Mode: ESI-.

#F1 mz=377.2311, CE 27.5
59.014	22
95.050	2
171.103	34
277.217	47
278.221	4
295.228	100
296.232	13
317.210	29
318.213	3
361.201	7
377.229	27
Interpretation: Mass differences fit C2H4O2 to 317.210. Small ions: 171.103 C9H15O3-, 59.014 C2H3O2-.

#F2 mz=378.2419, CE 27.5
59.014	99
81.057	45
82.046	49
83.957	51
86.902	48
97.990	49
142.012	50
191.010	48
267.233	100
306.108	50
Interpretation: Fragments: 267.233 C17H31O2-, 59.014 C2H3O2-. Best ion formula, uncertain: C18H37NO5P-. Much of the strong signal is not assigned to this ion.

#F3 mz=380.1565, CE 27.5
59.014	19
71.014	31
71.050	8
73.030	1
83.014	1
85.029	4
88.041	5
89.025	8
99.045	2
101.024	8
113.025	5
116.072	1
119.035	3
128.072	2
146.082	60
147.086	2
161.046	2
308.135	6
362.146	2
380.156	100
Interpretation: Likely CC(C)(COC1OC(CO)C(O)C(O)C1O)C(O)C(=O)NCCC(=O)O or a close isomer (C15H27NO10, [M-H]-). Confidence 0.71.
Possible structures for C15H27NO10 [M-H]- (probability): 0.71 CC(C)(COC1OC(CO)C(O)C(O)C1O)C(O)C(=O)NCCC(=O)O; 0.29 other

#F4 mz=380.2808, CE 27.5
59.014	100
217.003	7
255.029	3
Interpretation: Best ion formula, uncertain: C22H38NO4-. Confidence 0.65.
Possible structures for C20H35NO2 [M+CH3COO]- (probability): 0.30 rosiptor, C=C1CCC2C(CN)C(C3(C)CCC(O)CC3CO)CCC12C; 0.70 other

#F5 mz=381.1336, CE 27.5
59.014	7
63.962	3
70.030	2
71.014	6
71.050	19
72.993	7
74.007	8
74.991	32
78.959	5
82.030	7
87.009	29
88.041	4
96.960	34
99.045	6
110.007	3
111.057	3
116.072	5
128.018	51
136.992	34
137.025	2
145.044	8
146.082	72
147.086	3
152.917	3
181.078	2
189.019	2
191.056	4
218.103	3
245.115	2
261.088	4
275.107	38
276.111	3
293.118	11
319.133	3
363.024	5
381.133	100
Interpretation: Candidate ion formulas, none certain: C14H25N2O8S-, score 0.64. Small ions: 146.082 C6H12NO3-, 87.009 C3H3O3-, 71.050 C4H7O-.

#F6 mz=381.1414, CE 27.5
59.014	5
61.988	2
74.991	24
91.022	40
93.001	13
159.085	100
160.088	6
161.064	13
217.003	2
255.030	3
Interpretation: Candidate ion formulas, none certain: C19H26ClN2O2S-, score 0.22; C16H29O6S2-, score 0.11. Small ions: 59.014 C2H3O2-.

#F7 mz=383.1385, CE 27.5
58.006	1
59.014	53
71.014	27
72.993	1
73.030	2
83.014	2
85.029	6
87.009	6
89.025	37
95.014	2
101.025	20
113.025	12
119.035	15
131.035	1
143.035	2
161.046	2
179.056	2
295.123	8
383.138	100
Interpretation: Likely formula C15H28O9S ([M-H]-, ion C15H27O9S-). Confidence 0.89.

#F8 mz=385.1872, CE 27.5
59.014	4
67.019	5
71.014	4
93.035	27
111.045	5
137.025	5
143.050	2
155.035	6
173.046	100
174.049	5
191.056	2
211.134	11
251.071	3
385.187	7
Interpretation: Best ion formula, uncertain: C19H29O8-. Confidence 0.51.

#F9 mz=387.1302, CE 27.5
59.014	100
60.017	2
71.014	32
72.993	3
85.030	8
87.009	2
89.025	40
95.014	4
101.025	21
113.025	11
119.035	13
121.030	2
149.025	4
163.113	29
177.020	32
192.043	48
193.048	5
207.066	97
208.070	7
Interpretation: [M-H]- of C17H24O10; a weak lead is COc1cc(C(=O)CCOC2OC(CO)C(O)C(O)C2O)cc(OC)c1O or something close to it. Confidence 0.51.
Possible structures for C17H24O10 [M-H]- (probability): 0.20 COc1cc(C(=O)CCOC2OC(CO)C(O)C(O)C2O)cc(OC)c1O; 0.80 other

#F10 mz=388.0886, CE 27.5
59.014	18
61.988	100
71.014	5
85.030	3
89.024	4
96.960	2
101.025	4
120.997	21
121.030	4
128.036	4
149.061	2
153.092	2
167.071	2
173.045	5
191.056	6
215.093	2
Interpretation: Best ion formula, uncertain: C15H18NO11-. Confidence 0.59.

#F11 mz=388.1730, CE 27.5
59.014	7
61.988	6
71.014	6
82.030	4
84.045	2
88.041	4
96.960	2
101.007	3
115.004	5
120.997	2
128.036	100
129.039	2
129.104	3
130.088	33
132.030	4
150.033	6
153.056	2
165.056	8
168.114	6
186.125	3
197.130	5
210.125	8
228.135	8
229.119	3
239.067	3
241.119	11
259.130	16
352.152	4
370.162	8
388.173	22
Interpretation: Fragment formulas: 259.130 C11H19N2O5-, 241.119 C11H17N2O4-, 130.088 C6H12NO2-, 128.036 C5H6NO3-. [M-H]- of C16H27N3O8; a weak lead is CC(C)CC(NC(=O)CCC(N)C(=O)O)C(=O)NC(CCC(=O)O)C(=O)O or something close to it. Confidence 0.52.

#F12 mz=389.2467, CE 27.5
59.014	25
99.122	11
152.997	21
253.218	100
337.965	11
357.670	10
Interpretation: Candidate ion formulas, none certain: C20H38O5P-, score 0.17. Small ions: 59.014 C2H3O2-.

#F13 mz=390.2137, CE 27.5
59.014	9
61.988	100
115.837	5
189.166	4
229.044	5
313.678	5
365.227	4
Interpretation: Fragments: 189.166 C14H21-, 59.014 C2H3O2-. Best ion formula, uncertain: C18H32NO8-. Confidence 0.86.

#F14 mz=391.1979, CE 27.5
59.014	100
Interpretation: Candidate ion formulas, none certain: C18H31O9-, score 0.82. Top candidate: [M+CH3COO]- of C16H28O7. Small ions: 59.014 C2H3O2-.

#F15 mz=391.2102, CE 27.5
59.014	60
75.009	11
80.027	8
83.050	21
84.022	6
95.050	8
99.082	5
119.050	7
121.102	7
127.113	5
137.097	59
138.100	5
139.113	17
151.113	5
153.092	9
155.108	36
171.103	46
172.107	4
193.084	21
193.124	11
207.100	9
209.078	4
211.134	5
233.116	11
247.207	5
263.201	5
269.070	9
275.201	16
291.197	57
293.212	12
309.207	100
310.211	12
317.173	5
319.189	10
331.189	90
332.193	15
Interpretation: Mass differences fit C2H4O2 to 331.189. Small ions: 171.103 C9H15O3-, 137.097 C9H13O-, 59.014 C2H3O2-.

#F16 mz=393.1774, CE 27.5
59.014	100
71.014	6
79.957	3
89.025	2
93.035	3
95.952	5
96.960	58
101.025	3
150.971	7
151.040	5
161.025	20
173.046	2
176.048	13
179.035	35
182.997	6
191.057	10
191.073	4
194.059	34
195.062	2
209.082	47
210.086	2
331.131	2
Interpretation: Likely metal adduct ion. Confidence 0.52.

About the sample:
Study organism: Juncus setchuensis
Instrument: Q Exactive
Dataset: Reference metabolome of Juncus setchuensis, several tissues, redundant spectra removed
